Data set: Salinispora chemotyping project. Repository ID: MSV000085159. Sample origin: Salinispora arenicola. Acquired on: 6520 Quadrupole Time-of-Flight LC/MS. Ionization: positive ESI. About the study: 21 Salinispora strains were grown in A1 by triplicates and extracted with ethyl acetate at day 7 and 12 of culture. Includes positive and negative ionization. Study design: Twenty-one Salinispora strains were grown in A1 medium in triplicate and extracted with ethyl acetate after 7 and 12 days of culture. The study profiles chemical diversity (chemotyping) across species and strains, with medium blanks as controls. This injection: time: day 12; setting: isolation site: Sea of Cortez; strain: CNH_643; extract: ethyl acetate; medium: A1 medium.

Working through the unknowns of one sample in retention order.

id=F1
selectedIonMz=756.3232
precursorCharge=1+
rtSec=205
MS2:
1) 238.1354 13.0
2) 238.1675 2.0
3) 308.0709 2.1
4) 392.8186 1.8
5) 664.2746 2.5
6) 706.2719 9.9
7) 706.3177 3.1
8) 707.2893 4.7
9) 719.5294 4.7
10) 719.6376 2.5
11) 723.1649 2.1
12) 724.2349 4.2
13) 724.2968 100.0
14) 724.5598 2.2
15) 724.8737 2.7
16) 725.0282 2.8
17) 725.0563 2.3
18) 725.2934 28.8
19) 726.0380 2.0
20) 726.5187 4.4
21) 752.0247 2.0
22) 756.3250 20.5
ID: Tentative composition C39H50NO14+. (p = 0.56).
Ranked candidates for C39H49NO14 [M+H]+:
  Rifamycin b, COC1C=COC2(C)Oc3c(C)c(O)c4c(O)c(cc(OCC(=O)O)c4c3C2=O)N=C(O)C(C)=CC=CC(C)C(O)C(C)C(O)C(C)C(OC(C)=O)C1C (47%)
  not listed (53%)
Peaks:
  238.1354 C17H18O+•
  724.2968 C38H46NO13+ (CH4O lost)
  756.3250 C39H50NO14+ (precursor)

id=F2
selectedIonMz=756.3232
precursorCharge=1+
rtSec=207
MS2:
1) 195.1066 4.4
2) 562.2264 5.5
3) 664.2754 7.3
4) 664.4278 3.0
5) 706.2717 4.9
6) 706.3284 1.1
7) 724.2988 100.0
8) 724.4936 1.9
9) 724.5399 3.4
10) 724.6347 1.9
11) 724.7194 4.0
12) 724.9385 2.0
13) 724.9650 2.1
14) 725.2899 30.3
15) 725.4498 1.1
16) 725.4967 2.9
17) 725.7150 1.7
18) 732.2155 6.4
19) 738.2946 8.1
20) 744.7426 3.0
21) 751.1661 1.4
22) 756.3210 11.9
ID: C39H50NO14+; most likely C39H49NO14 as [M+H]+. No structure assigned. A better scan would help confirm this. (p = 0.71).
Ranked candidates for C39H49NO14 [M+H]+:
  Rifamycin b, COC1C=COC2(C)Oc3c(C)c(O)c4c(O)c(cc(OCC(=O)O)c4c3C2=O)N=C(O)C(C)=CC=CC(C)C(O)C(C)C(O)C(C)C(OC(C)=O)C1C (22%)
  Rifamycin L, COC1C=COC2(C)Oc3c(C)c(O)c4c(O)c(cc(OC(=O)CO)c4c3C2=O)NC(=O)C(C)=CC=CC(C)C(O)C(C)C(O)C(C)C(OC(C)=O)C1C (14%)
  CCOc1c(C)c(O)c2c3c1C(=O)OC=CC(OC)C(C)C(OC(C)=O)C(C)C(O)C(C)C(O)C(C)C=CC=C(C)C(O)=NC(=CC31OCC(=O)O1)C2=O (3%)
  not listed (61%)
Peaks:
  562.2264 C28H36NO11+
  664.2754 C36H42NO11+ (C3H8O3 lost)
  724.2988 C38H46NO13+ (CH4O lost)
  756.3210 C39H50NO14+ (precursor)

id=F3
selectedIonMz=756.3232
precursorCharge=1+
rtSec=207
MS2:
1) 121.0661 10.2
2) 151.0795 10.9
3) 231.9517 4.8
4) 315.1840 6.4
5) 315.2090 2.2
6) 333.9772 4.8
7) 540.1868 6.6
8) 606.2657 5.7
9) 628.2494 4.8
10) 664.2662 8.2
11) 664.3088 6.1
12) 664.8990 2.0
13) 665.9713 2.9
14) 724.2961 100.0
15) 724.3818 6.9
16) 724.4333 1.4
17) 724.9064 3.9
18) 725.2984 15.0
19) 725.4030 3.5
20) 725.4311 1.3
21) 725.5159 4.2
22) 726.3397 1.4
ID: Tentative composition C39H50NO14+. (p = 0.56).
Ranked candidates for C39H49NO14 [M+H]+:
  Rifamycin b, COC1C=COC2(C)Oc3c(C)c(O)c4c(O)c(cc(OCC(=O)O)c4c3C2=O)N=C(O)C(C)=CC=CC(C)C(O)C(C)C(O)C(C)C(OC(C)=O)C1C (47%)
  not listed (53%)
Peaks:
  540.1868 C28H30NO10+
  664.3088 C37H46NO10+ (C2H4O4 lost)
  724.2961 C38H46NO13+ (CH4O lost)

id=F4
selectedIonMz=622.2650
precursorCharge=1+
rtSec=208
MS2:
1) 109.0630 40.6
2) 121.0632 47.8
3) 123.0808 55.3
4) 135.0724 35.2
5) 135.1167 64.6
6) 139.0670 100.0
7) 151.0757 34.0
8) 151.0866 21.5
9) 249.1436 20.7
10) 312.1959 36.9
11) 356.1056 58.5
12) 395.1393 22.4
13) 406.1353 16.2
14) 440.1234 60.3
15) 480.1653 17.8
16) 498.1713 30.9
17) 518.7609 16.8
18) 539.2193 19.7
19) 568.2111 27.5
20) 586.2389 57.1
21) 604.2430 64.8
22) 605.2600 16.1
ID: Precursor loses 2 H2O to 586.2389. Low-mass fragments fit 135.1167 C10H15+, 123.0808 C8H11O+.

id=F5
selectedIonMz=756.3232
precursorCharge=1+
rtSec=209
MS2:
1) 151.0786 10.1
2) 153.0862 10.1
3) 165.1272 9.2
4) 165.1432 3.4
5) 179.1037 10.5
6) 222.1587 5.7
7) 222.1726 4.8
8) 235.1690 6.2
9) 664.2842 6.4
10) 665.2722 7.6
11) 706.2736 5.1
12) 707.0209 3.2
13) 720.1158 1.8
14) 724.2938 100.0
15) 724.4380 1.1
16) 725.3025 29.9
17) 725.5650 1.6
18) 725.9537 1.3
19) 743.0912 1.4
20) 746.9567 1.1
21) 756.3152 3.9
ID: C39H50NO14+; most likely C39H49NO14 as [M+H]+. No structure assigned. Class: Naphthofurans. (p = 0.76).
Ranked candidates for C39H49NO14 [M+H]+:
  Rifamycin b, COC1C=COC2(C)Oc3c(C)c(O)c4c(O)c(cc(OCC(=O)O)c4c3C2=O)N=C(O)C(C)=CC=CC(C)C(O)C(C)C(O)C(C)C(OC(C)=O)C1C (36%)
  Rifamycin L, COC1C=COC2(C)Oc3c(C)c(O)c4c(O)c(cc(OC(=O)CO)c4c3C2=O)NC(=O)C(C)=CC=CC(C)C(O)C(C)C(O)C(C)C(OC(C)=O)C1C (22%)
  CCOc1c(C)c(O)c2c3c1C(=O)OC=CC(OC)C(C)C(OC(C)=O)C(C)C(O)C(C)C(O)C(C)C=CC=C(C)C(O)=NC(=CC31OCC(=O)O1)C2=O (4%)
  not listed (38%)
Peaks:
  165.1272 C11H17O+
  235.1690 C15H23O2+
  724.2938 C38H46NO13+ (CH4O lost)
  725.3025 C38H47NO13+•
  756.3152 C39H50NO14+ (precursor)

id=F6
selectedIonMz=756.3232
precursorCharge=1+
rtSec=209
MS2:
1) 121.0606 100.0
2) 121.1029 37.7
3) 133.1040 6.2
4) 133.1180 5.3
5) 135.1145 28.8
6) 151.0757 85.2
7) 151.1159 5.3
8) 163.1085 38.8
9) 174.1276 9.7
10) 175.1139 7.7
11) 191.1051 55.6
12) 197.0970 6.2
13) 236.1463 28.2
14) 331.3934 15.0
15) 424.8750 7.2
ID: Tentative composition C39H50NO14+. A better scan would help confirm this. Some main peaks are unassigned, so the spectrum may be mixed.

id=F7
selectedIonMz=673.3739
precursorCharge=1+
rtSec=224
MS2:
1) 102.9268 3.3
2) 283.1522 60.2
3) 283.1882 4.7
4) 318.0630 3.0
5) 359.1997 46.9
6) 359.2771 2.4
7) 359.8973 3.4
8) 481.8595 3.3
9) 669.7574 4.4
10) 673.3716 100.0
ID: Formula candidates: C39H54NaO8+ (score 0.16, explains 73%).

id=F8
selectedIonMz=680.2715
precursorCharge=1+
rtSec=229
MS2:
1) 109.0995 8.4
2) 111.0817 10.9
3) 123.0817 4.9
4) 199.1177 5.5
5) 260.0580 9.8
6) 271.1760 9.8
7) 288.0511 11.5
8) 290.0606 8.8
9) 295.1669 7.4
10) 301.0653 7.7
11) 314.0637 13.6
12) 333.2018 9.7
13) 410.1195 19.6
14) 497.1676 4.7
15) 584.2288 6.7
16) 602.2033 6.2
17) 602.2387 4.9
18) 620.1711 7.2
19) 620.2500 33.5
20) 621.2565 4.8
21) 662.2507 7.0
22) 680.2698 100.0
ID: Tentative composition C35H37F3N5O6+. A better scan would help confirm this. (p = 0.71).
Ranked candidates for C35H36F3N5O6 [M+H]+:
  COc1ccc(CNC(=O)CN2CCc3c(-c4cccc(OC(F)(F)F)c4)ccc(CNC(=O)C4CC4c4nc(C)no4)c3C2)c(OC)c1 (24%)
  not listed (76%)
Peaks:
  123.0817 C5H12FO2+
  602.2033 C32H27F3N5O4+ (C3H10O2 lost)
  620.2500 C33H33F3N5O4+ (C2H4O2 lost)
  680.2698 C35H37F3N5O6+ (precursor)

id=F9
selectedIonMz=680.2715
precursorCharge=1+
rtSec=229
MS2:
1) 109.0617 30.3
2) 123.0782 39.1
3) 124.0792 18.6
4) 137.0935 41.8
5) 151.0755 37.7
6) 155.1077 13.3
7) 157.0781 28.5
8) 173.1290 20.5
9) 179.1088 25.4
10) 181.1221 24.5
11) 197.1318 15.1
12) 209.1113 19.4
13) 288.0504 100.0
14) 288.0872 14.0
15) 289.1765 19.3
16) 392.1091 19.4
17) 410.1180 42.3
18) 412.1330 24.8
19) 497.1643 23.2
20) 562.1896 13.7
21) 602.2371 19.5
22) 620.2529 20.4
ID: Tentative composition C35H37F3N5O6+. A better scan would help confirm this. (p = 0.71).
Ranked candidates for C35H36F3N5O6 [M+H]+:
  COc1ccc(CNC(=O)CN2CCc3c(-c4cccc(OC(F)(F)F)c4)ccc(CNC(=O)C4CC4c4nc(C)no4)c3C2)c(OC)c1 (24%)
  not listed (76%)
Peaks:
  109.0617 C2H9N2O3+
  123.0782 C6H9N3+•
  137.0935 C7H11N3+•
  173.1290 C8H17N2O2+
  620.2529 C34H36F2N3O6+ (CHFN2 lost)

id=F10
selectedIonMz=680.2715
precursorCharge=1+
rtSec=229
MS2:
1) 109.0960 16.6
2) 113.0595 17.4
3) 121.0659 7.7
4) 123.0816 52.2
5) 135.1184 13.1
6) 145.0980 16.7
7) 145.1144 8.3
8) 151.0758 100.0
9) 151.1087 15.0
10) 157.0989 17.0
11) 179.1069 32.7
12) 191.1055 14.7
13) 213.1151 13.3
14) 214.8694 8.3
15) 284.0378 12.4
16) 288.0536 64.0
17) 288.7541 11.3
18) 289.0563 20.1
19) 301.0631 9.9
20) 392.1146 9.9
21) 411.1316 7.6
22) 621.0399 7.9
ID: Tentative composition C35H37F3N5O6+. (p = 0.52).
Ranked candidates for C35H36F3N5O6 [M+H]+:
  COc1ccc(CNC(=O)CN2CCc3c(-c4cccc(OC(F)(F)F)c4)ccc(CNC(=O)C4CC4c4nc(C)no4)c3C2)c(OC)c1 (38%)
  not listed (62%)
Peaks:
  113.0595 C6H9O2+
  121.0659 C5H10FO2+
  123.0816 C5H12FO2+
  135.1184 C7H16FO+
  145.0980 C6H13N2O2+
  145.1144 C7H14FN2+
  191.1055 C12H15O2+

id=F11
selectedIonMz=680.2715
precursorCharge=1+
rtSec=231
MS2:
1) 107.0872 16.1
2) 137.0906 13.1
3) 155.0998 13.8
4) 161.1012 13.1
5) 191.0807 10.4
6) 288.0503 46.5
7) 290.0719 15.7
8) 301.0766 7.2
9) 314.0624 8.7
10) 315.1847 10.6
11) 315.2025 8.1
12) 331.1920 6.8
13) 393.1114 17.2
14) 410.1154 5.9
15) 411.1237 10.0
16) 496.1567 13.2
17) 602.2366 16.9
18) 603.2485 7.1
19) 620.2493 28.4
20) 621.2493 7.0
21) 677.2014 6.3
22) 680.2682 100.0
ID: Tentative composition C35H37F3N5O6+. A better scan would help confirm this. (p = 0.71).
Ranked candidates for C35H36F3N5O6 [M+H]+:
  COc1ccc(CNC(=O)CN2CCc3c(-c4cccc(OC(F)(F)F)c4)ccc(CNC(=O)C4CC4c4nc(C)no4)c3C2)c(OC)c1 (24%)
  not listed (76%)
Peaks:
  107.0872 C5H12FO+
  155.0998 C5H13F2N2O+
  191.0807 C10H11N2O2+
  620.2493 C33H33F3N5O4+ (C2H4O2 lost)
  621.2493 C33H35F2N4O6+ (C2H2FN lost)
  680.2682 C35H37F3N5O6+ (precursor)

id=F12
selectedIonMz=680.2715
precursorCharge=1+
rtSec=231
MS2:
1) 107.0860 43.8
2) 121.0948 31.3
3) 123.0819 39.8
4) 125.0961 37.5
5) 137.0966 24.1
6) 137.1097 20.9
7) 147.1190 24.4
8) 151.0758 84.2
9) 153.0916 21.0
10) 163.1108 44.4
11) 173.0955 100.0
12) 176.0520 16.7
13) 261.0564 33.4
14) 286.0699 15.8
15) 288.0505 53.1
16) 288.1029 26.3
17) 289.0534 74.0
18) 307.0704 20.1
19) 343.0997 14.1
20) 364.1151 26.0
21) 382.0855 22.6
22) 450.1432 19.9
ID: Tentative composition C36H42NO12+. (p = 0.57).
Peaks:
  107.0860 C8H11+
  125.0961 C8H13O+
  137.0966 C9H13O+
  151.0758 C9H11O2+
  153.0916 C9H13O2+
  163.1108 C11H15O+
  173.0955 C12H13O+
  286.0699 C15H12NO5+
  288.0505 C14H10NO6+
  288.1029 C19H14NO2+
  289.0534 C11H13O9+
  307.0704 C14H13NO7+•
  343.0997 C15H19O9+
  382.0855 C24H14O5+•

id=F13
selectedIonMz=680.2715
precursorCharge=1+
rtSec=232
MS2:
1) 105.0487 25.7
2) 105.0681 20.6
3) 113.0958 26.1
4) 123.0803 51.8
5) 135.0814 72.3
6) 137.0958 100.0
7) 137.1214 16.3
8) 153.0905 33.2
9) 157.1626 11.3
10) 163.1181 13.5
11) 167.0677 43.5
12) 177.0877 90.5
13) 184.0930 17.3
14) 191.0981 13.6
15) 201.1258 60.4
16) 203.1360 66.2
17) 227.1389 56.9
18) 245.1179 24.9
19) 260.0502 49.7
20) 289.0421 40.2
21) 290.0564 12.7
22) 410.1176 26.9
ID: Tentative composition C35H37F3N5O6+. A better scan would help confirm this. (p = 0.69).
Ranked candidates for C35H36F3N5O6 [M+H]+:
  COc1ccc(CNC(=O)CN2CCc3c(-c4cccc(OC(F)(F)F)c4)ccc(CNC(=O)C4CC4c4nc(C)no4)c3C2)c(OC)c1 (24%)
  not listed (76%)
Peaks:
  113.0958 C7H13O+
  153.0905 C9H13O2+
  163.1181 C5H15N4O2+
  167.0677 C7H10F3O+
  203.1360 C10H17F2N2+

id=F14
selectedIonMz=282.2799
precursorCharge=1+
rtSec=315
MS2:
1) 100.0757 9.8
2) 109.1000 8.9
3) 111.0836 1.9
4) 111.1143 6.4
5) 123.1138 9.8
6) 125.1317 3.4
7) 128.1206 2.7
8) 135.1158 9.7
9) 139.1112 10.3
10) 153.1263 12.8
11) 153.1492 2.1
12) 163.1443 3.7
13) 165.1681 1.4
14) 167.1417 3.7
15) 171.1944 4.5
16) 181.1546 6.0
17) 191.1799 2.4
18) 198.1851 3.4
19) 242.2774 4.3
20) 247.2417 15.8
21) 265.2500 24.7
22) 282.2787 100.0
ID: C18H36NO+; most likely C18H35NO as [M+H]+. No structure assigned. (p = 0.84).
Peaks:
  100.0757 C5H10NO+
  109.1000 C8H13+
  125.1317 C9H17+
  135.1158 C10H15+
  139.1112 C9H15O+
  153.1263 C10H17O+
  167.1417 C11H19O+
  198.1851 C12H24NO+ (C6H12 lost)
  247.2417 C18H31+ (H2O + NH3 lost)
  282.2787 C18H36NO+ (precursor)

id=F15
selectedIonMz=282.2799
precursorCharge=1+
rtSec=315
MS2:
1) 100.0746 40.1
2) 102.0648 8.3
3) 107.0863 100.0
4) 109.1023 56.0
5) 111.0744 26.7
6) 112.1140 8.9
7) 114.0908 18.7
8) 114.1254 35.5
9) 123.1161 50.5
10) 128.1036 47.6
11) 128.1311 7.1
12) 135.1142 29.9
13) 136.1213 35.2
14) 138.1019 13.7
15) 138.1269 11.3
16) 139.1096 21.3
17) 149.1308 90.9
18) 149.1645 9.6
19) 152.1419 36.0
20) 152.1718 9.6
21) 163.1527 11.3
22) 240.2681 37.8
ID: C18H36NO+; most likely C18H35NO as [M+H]+. No structure assigned.

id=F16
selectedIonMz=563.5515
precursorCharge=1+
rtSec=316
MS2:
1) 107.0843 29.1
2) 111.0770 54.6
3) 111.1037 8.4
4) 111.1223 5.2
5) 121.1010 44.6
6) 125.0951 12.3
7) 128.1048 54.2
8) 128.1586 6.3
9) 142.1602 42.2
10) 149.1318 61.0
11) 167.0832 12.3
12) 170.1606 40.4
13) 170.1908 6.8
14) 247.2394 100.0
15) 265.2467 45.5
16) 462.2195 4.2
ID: Ion formula C36H71N2O2+; adduct and structure open. A better scan would help confirm this.

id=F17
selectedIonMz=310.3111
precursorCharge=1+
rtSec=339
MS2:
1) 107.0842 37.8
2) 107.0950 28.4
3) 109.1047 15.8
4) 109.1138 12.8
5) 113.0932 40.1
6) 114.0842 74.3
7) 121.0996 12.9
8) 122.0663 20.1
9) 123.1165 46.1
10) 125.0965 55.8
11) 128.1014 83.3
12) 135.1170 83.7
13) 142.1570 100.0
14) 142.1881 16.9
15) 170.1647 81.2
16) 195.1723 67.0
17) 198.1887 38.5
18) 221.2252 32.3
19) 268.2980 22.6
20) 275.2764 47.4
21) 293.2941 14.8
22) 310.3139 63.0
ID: Precursor loses C2H2O to 268.2980. Low-mass fragments fit 125.0965 C8H13O+, 123.1165 C9H15+.

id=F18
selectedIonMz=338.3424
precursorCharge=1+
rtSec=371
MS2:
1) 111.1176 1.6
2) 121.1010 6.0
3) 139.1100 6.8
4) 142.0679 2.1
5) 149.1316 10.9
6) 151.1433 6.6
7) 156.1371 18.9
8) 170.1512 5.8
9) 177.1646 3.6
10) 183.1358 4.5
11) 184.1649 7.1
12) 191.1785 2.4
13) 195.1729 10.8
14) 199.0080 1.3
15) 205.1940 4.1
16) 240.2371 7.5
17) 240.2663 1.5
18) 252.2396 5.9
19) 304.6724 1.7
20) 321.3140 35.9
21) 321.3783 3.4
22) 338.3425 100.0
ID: Tentatively the lipid FA 22:1 amide (C22H43NO, [M+H]+). (p = 0.58).
Peaks:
  111.1176 C8H15+
  121.1010 C9H13+
  149.1316 C11H17+
  156.1371 C9H18NO+
  177.1646 C13H21+
  195.1729 C13H23O+
  321.3140 C22H41O+ (NH3 lost)
  338.3425 C22H44NO+ (precursor)
